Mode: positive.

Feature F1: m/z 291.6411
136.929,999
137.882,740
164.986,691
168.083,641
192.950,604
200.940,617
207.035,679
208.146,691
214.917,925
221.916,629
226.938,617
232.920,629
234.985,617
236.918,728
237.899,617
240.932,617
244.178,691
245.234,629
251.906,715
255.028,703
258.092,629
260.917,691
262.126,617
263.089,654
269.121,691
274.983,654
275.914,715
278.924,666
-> Likely inorganic or metal-containing ion. Estimated probability 0.65. Observed at 2858 s.

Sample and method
Source: Mus musculus
Acquired on: maXis
Material: feces
Dataset: Autism MIA mouse model 20140808
Accession: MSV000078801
